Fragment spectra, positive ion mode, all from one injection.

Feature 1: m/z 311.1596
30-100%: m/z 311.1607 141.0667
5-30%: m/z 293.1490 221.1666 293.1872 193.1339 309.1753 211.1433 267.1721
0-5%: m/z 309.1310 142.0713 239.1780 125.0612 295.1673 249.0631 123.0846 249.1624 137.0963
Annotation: Candidate ion formulas, none certain: C15H23N2O5+, score 0.28. Mass differences fit H2O to 293.1490. Retention 181 s.

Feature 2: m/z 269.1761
30-100%: m/z 267.1581 135.0807 [C9H11O+] 269.1756 [C15H25O4+ (precursor)] 133.1012 [C10H13+] 107.0863 [C8H11+] 95.0862 [C7H11+] 145.1018 [C11H13+] 105.0709 [C8H9+] 119.0863 [C9H11+] 93.0705 [C7H9+] 179.1071 [C11H15O2+] 147.1166 [C11H15+]
5-30%: m/z 197.1180 [C11H17O3+] 122.0600 131.0864 [C10H11+] 109.1016 [C8H13+] 149.1329 [C11H17+] 193.1227 [C12H17O2+]
Annotation: The ion is C15H25O4+. Retention 182 s.
Chance of each structure for C15H24O4 [M+H]+: Deoxydihydro-artemisinin, CC1CCC2C(C)C(O)OC3OC4(C)CCC1C32O4: 0.06; CC1CCC2C(C)COC3OC4(C)CCC1C32OO4: 0.04; something else: 0.90

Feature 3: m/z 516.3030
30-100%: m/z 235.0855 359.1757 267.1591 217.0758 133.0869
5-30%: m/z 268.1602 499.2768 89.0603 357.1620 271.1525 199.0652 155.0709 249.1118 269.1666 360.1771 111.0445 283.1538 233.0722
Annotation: Best ion formula, uncertain: C22H46NO12+. The call may need more than this one scan. Retention 185 s.

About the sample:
Organism or sample type: Mus musculus
Mass spectrometer: impact
Preparation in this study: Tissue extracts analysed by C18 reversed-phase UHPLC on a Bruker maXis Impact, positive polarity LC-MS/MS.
Material: vagina
Method: C18 RP-UHPLC positive maXis Impact
Treatment: Trichomonas colonization
Tags: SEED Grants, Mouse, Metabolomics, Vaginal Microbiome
